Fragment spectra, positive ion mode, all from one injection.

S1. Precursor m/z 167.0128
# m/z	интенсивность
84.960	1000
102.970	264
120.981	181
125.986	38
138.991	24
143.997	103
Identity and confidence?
Reads as inorganic or metal-containing ion. Retention time: 406 s.

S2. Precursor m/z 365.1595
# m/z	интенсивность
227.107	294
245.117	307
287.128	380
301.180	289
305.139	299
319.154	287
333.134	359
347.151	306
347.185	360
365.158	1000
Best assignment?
C19H25O7+; most likely C19H24O7 as [M+H]+. No structure assigned. Retention time: 376 s.
Peak formulas, by exact mass: m/z 227.107 C15H15O2+; m/z 245.117 C15H17O3+; m/z 287.128 C17H19O4+ (C2H6O3 lost); m/z 305.139 C17H21O5+ (C2H4O2 lost); m/z 319.154 C18H23O5+ (CH2O2 lost); m/z 333.134 C18H21O6+ (CH4O lost); m/z 365.158 C19H25O7+ precursor

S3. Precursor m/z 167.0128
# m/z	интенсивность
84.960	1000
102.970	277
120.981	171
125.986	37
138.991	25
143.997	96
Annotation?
Reads as inorganic or metal-containing ion. Retention time: 363 s.

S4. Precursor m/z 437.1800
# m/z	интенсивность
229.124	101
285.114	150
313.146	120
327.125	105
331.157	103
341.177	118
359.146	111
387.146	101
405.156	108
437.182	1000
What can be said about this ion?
The ion is C22H29O9+. This scan alone may not settle the call. Retention time: 380 s.

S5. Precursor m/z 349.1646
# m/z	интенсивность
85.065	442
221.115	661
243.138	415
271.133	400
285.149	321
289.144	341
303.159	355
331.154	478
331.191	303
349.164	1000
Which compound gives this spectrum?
The ion is C19H25O6+. Retention time: 373 s.
Peak formulas, by exact mass: m/z 85.065 C5H9O+; m/z 243.138 C16H19O2+; m/z 271.133 C17H19O3+ (C2H6O3 lost); m/z 285.149 C18H21O3+ (CH2O2 + H2O lost); m/z 289.144 C17H21O4+ (C2H4O2 lost); m/z 303.159 C18H23O4+ (CH2O2 lost); m/z 331.154 C19H23O5+ (H2O lost); m/z 349.164 C19H25O6+ precursor

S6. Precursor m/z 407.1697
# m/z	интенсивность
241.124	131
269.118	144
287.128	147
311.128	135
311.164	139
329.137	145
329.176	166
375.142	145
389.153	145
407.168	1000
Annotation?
Ion formula probably C21H27O8+. Retention time: 401 s.
Ranked candidates for C21H26O8 [M+H]+: Ailantinol A, COC(=O)C(C)C1CC(=O)OC2CC3C(C)=CC(=O)C(O)C3(C)C3C(=O)OCC213 (0.30); COC(=O)CC1C(C)C(=O)OC2CC3C(C)=CC(=O)C(O)C3(C)C3C(=O)OCC213 (0.03); other (0.67)
Peak formulas, by exact mass: m/z 287.128 C17H19O4+; m/z 311.128 C19H19O4+ (C2H8O4 lost); m/z 311.164 C20H23O3+ (CH4O5 lost); m/z 329.137 C19H21O5+ (C2H6O3 lost); m/z 329.176 C20H25O4+ (CH2O4 lost); m/z 407.168 C21H27O8+ precursor

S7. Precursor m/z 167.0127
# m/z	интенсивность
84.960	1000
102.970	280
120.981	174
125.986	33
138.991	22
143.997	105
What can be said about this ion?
Reads as inorganic or metal-containing ion. Retention time: 369 s.

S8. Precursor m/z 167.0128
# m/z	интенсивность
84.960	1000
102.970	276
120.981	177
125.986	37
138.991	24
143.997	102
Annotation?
Reads as inorganic or metal-containing ion. Retention time: 387 s.

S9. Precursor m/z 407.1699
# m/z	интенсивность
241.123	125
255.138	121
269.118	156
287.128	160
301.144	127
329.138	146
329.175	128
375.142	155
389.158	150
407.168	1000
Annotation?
Tentatively Ailantinol A, COC(=O)C(C)C1CC(=O)OC2CC3C(C)=CC(=O)C(O)C3(C)C3C(=O)OCC213 or a related isomer (C21H26O8, [M+H]+). Retention time: 376 s.
Peak formulas, by exact mass: m/z 241.123 C16H17O2+; m/z 255.138 C17H19O2+; m/z 269.118 C17H17O3+; m/z 287.128 C17H19O4+; m/z 301.144 C18H21O4+; m/z 329.138 C19H21O5+ (C2H6O3 lost); m/z 329.175 C20H25O4+ (CH2O4 lost); m/z 375.142 C20H23O7+ (CH4O lost); m/z 389.158 C21H25O7+ (H2O lost); m/z 407.168 C21H27O8+ precursor

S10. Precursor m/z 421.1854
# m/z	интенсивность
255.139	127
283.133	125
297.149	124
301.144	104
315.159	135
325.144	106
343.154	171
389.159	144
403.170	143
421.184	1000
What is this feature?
C22H29O8+; most likely C22H28O8 as [M+H]+. No structure assigned. Retention time: 397 s.
Peak formulas, by exact mass: m/z 255.139 C17H19O2+; m/z 283.133 C18H19O3+; m/z 297.149 C19H21O3+; m/z 301.144 C18H21O4+; m/z 315.159 C19H23O4+; m/z 325.144 C20H21O4+ (C2H8O4 lost); m/z 343.154 C20H23O5+ (C2H6O3 lost); m/z 389.159 C21H25O7+ (CH4O lost); m/z 421.184 C22H29O8+ precursor

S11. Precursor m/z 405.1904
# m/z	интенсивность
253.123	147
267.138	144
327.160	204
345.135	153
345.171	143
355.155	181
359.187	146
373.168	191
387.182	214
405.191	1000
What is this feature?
C22H29O7+; most likely C22H28O7 as [M+H]+. No structure assigned. Retention time: 388 s.
Peak formulas, by exact mass: m/z 253.123 C17H17O2+; m/z 267.138 C18H19O2+; m/z 327.160 C20H23O4+ (C2H6O3 lost); m/z 345.135 C19H21O6+ (C3H8O lost); m/z 345.171 C20H25O5+ (C2H4O2 lost); m/z 355.155 C21H23O5+ (CH6O2 lost); m/z 359.187 C21H27O5+ (CH2O2 lost); m/z 405.191 C22H29O7+ precursor

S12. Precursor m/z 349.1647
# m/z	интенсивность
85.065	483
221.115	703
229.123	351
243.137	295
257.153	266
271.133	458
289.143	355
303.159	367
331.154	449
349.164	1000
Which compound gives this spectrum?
The ion is C19H25O6+. Retention time: 380 s.
Peak formulas, by exact mass: m/z 85.065 C5H9O+; m/z 229.123 C15H17O2+; m/z 243.137 C16H19O2+; m/z 257.153 C17H21O2+ (C2H4O4 lost); m/z 271.133 C17H19O3+ (C2H6O3 lost); m/z 289.143 C17H21O4+ (C2H4O2 lost); m/z 303.159 C18H23O4+ (CH2O2 lost); m/z 331.154 C19H23O5+ (H2O lost); m/z 349.164 C19H25O6+ precursor

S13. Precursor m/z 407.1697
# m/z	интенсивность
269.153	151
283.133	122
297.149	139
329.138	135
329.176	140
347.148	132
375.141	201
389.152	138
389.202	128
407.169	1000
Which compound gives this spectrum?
Ion formula probably C21H27O8+. Retention time: 408 s.
Peak formulas, by exact mass: m/z 269.153 C18H21O2+; m/z 283.133 C18H19O3+; m/z 297.149 C19H21O3+; m/z 329.138 C19H21O5+ (C2H6O3 lost); m/z 329.176 C20H25O4+ (CH2O4 lost); m/z 347.148 C19H23O6+ (C2H4O2 lost); m/z 407.169 C21H27O8+ precursor

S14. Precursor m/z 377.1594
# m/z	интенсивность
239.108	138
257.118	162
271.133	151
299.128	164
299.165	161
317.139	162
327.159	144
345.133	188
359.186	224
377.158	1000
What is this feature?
The ion is C20H25O7+. Possibly formed in the source. Retention time: 388 s.
Peak formulas, by exact mass: m/z 257.118 C16H17O3+; m/z 271.133 C17H19O3+; m/z 299.128 C18H19O4+ (C2H6O3 lost); m/z 299.165 C19H23O3+ (CH2O4 lost); m/z 317.139 C18H21O5+ (C2H4O2 lost); m/z 345.133 C19H21O6+ (CH4O lost); m/z 377.158 C20H25O7+ precursor

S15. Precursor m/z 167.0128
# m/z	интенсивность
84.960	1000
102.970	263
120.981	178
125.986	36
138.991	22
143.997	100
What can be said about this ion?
Reads as inorganic or metal-containing ion. Retention time: 393 s.

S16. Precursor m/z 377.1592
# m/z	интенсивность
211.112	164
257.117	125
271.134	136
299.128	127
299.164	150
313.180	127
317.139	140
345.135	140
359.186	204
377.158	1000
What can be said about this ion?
The ion is C20H25O7+. Retention time: 370 s.
Peak formulas, by exact mass: m/z 211.112 C15H15O+; m/z 257.117 C16H17O3+; m/z 271.134 C17H19O3+; m/z 299.128 C18H19O4+ (C2H6O3 lost); m/z 299.164 C19H23O3+ (CH2O4 lost); m/z 317.139 C18H21O5+ (C2H4O2 lost); m/z 377.158 C20H25O7+ precursor

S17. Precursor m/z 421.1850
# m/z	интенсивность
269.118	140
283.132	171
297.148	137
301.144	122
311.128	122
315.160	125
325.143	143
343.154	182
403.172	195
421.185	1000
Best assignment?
C22H29O8+; most likely C22H28O8 as [M+H]+. No structure assigned. Retention time: 367 s.
Peak formulas, by exact mass: m/z 269.118 C17H17O3+; m/z 283.132 C18H19O3+; m/z 297.148 C19H21O3+; m/z 301.144 C18H21O4+; m/z 311.128 C19H19O4+; m/z 315.160 C19H23O4+; m/z 325.143 C20H21O4+ (C2H8O4 lost); m/z 343.154 C20H23O5+ (C2H6O3 lost); m/z 421.185 C22H29O8+ precursor

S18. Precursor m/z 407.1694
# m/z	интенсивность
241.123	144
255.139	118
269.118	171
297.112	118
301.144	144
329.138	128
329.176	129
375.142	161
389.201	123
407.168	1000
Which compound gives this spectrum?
C21H27O8+; most likely C21H26O8 as [M+H]+. No structure assigned. Retention time: 383 s.
Peak formulas, by exact mass: m/z 241.123 C16H17O2+; m/z 255.139 C17H19O2+; m/z 297.112 C18H17O4+; m/z 301.144 C18H21O4+; m/z 329.138 C19H21O5+ (C2H6O3 lost); m/z 329.176 C20H25O4+ (CH2O4 lost); m/z 407.168 C21H27O8+ precursor

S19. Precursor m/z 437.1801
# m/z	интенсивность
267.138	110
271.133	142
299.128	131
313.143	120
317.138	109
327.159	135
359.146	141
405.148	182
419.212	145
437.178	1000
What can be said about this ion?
C22H29O9+; most likely C22H28O9 as [M+H]+. No structure assigned. This scan alone may not settle the call. Retention time: 407 s.
Peak formulas, by exact mass: m/z 267.138 C18H19O2+; m/z 271.133 C17H19O3+; m/z 299.128 C18H19O4+; m/z 313.143 C19H21O4+; m/z 317.138 C18H21O5+; m/z 327.159 C20H23O4+; m/z 437.178 C22H29O9+ precursor

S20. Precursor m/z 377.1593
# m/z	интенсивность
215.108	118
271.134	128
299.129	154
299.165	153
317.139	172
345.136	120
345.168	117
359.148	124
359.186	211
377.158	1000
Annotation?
The ion is C20H25O7+. Retention time: 378 s.
Peak formulas, by exact mass: m/z 215.108 C14H15O2+; m/z 271.134 C17H19O3+; m/z 299.129 C18H19O4+ (C2H6O3 lost); m/z 299.165 C19H23O3+ (CH2O4 lost); m/z 317.139 C18H21O5+ (C2H4O2 lost); m/z 359.148 C20H23O6+ (H2O lost); m/z 377.158 C20H25O7+ precursor

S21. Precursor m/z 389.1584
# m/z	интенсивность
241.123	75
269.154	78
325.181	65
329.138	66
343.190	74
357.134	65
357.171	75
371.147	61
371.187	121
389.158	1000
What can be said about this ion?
Ion formula probably C21H25O7+. Retention time: 384 s.
Peak formulas, by exact mass: m/z 241.123 C16H17O2+; m/z 269.154 C18H21O2+; m/z 329.138 C19H21O5+ (C2H4O2 lost); m/z 357.134 C20H21O6+ (CH4O lost); m/z 371.147 C21H23O6+ (H2O lost); m/z 389.158 C21H25O7+ precursor

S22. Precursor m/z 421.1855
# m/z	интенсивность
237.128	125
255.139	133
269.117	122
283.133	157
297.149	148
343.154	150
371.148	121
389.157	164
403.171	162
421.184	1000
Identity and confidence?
C22H29O8+; most likely C22H28O8 as [M+H]+. No structure assigned. Retention time: 403 s.
Peak formulas, by exact mass: m/z 237.128 C17H17O+; m/z 255.139 C17H19O2+; m/z 269.117 C17H17O3+; m/z 283.133 C18H19O3+; m/z 297.149 C19H21O3+; m/z 343.154 C20H23O5+ (C2H6O3 lost); m/z 371.148 C21H23O6+ (CH6O2 lost); m/z 421.184 C22H29O8+ precursor

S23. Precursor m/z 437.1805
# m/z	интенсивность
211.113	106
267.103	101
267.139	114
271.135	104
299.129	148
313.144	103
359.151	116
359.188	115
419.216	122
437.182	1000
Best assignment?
Ion formula probably C22H29O9+. Retention time: 392 s.

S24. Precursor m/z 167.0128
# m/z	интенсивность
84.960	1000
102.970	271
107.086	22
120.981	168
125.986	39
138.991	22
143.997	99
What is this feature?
Reads as inorganic or metal-containing ion. Retention time: 381 s.

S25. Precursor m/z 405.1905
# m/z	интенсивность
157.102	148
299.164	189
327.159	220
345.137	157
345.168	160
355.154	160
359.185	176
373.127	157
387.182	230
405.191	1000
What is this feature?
C22H29O7+; most likely C22H28O7 as [M+H]+. No structure assigned. Class: Prenol lipids. Retention time: 379 s.
Peak formulas, by exact mass: m/z 157.102 C12H13+; m/z 299.164 C19H23O3+; m/z 327.159 C20H23O4+ (C2H6O3 lost); m/z 355.154 C21H23O5+ (CH6O2 lost); m/z 359.185 C21H27O5+ (CH2O2 lost); m/z 405.191 C22H29O7+ precursor

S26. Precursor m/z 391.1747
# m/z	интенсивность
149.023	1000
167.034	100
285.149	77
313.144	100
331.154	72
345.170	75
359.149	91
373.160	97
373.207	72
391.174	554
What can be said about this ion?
C21H27O7+; most likely C21H26O7 as [M+H]+. No structure assigned. Retention time: 409 s.
Peak formulas, by exact mass: m/z 149.023 C8H5O3+; m/z 167.034 C8H7O4+; m/z 285.149 C18H21O3+; m/z 313.144 C19H21O4+ (C2H6O3 lost); m/z 331.154 C19H23O5+ (C2H4O2 lost); m/z 345.170 C20H25O5+ (CH2O2 lost); m/z 359.149 C20H23O6+ (CH4O lost); m/z 391.174 C21H27O7+ precursor

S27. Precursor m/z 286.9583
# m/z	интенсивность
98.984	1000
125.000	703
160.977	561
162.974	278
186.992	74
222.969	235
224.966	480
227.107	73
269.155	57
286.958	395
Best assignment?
Ion formula probably C6H13Cl3O4P+. The selected precursor is its M+2 isotope peak. Retention time: 388 s.

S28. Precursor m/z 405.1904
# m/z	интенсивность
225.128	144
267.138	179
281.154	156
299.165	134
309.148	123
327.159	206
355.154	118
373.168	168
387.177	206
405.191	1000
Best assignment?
C22H29O7+; most likely C22H28O7 as [M+H]+. No structure assigned. Retention time: 410 s.
Peak formulas, by exact mass: m/z 225.128 C16H17O+; m/z 267.138 C18H19O2+; m/z 281.154 C19H21O2+; m/z 299.165 C19H23O3+; m/z 309.148 C20H21O3+ (C2H8O4 lost); m/z 327.159 C20H23O4+ (C2H6O3 lost); m/z 355.154 C21H23O5+ (CH6O2 lost); m/z 405.191 C22H29O7+ precursor

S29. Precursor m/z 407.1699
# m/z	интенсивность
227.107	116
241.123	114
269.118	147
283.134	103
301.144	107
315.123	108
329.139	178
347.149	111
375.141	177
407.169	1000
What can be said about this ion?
C21H27O8+; most likely C21H26O8 as [M+H]+. No structure assigned. Retention time: 389 s.
Peak formulas, by exact mass: m/z 227.107 C15H15O2+; m/z 241.123 C16H17O2+; m/z 269.118 C17H17O3+; m/z 283.134 C18H19O3+; m/z 301.144 C18H21O4+; m/z 315.123 C18H19O5+ (C3H8O3 lost); m/z 329.139 C19H21O5+ (C2H6O3 lost); m/z 347.149 C19H23O6+ (C2H4O2 lost); m/z 407.169 C21H27O8+ precursor

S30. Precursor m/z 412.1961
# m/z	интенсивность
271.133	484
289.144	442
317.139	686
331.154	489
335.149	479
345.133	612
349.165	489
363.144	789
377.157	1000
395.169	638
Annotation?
C20H30NO8+; most likely C20H26O8 as [M+NH4]+. No structure assigned. Retention time: 372 s.
Peak formulas, by exact mass: m/z 271.133 C17H19O3+; m/z 289.144 C17H21O4+; m/z 317.139 C18H21O5+ (C2H9NO3 lost); m/z 331.154 C19H23O5+ (CH7NO3 lost); m/z 335.149 C18H23O6+ (C2H7NO2 lost); m/z 345.133 C19H21O6+ (CH9NO2 lost); m/z 349.165 C19H25O6+ (CH5NO2 lost); m/z 363.144 C19H23O7+ (CH7NO lost); m/z 395.169 C20H27O8+ (NH3 lost)

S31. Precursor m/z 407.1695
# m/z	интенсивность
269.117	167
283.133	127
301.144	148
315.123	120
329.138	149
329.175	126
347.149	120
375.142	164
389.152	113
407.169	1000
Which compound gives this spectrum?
C21H27O8+; most likely C21H26O8 as [M+H]+. No structure assigned. Retention time: 364 s.
Peak formulas, by exact mass: m/z 269.117 C17H17O3+; m/z 283.133 C18H19O3+; m/z 301.144 C18H21O4+; m/z 315.123 C18H19O5+ (C3H8O3 lost); m/z 329.138 C19H21O5+ (C2H6O3 lost); m/z 329.175 C20H25O4+ (CH2O4 lost); m/z 347.149 C19H23O6+ (C2H4O2 lost); m/z 407.169 C21H27O8+ precursor

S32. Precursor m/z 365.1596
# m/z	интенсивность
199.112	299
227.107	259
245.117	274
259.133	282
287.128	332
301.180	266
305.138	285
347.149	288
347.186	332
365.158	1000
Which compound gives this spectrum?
The ion is C19H25O7+. Retention time: 383 s.
Peak formulas, by exact mass: m/z 199.112 C14H15O+; m/z 227.107 C15H15O2+; m/z 245.117 C15H17O3+; m/z 259.133 C16H19O3+; m/z 287.128 C17H19O4+ (C2H6O3 lost); m/z 305.138 C17H21O5+ (C2H4O2 lost); m/z 347.149 C19H23O6+ (H2O lost); m/z 365.158 C19H25O7+ precursor

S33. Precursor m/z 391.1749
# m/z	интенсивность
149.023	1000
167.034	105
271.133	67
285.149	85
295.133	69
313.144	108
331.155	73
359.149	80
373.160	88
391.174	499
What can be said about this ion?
C21H27O7+; most likely C21H26O7 as [M+H]+. No structure assigned. Retention time: 384 s.
Ranked candidates for C21H26O7 [M+H]+: Salvinorin B, COC(=O)C1CC(O)C(=O)C2C1(C)CCC1C(=O)OC(c3ccoc3)CC12C (0.24); C=C1CC23CC1(O)CCC2C12C=COC(O1)C(C)(C(=O)OC)C2C3C(=O)OC (0.10); CCOC(=O)C1CC(O)CC2C1C1CC3(OC(c4ccoc4)CC23C)C(=O)O1 (0.06); other (0.60)
Peak formulas, by exact mass: m/z 149.023 C8H5O3+; m/z 167.034 C8H7O4+; m/z 271.133 C17H19O3+; m/z 285.149 C18H21O3+; m/z 295.133 C19H19O3+ (C2H8O4 lost); m/z 313.144 C19H21O4+ (C2H6O3 lost); m/z 331.155 C19H23O5+ (C2H4O2 lost); m/z 359.149 C20H23O6+ (CH4O lost); m/z 391.174 C21H27O7+ precursor

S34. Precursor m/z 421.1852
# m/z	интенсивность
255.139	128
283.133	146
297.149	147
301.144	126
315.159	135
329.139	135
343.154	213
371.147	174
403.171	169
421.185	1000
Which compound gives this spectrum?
C22H29O8+; most likely C22H28O8 as [M+H]+. No structure assigned. Retention time: 379 s.
Peak formulas, by exact mass: m/z 255.139 C17H19O2+; m/z 283.133 C18H19O3+; m/z 297.149 C19H21O3+; m/z 301.144 C18H21O4+; m/z 315.159 C19H23O4+; m/z 329.139 C19H21O5+ (C3H8O3 lost); m/z 343.154 C20H23O5+ (C2H6O3 lost); m/z 421.185 C22H29O8+ precursor

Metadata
Source given for the study: environmental samples
Acquired on: Q Exactive
Preparation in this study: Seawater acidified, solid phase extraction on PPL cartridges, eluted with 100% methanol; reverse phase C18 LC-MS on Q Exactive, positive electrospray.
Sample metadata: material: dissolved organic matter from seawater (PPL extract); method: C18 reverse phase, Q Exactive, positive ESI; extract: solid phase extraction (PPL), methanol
Dataset: Lab ETNP 2017 and 2018
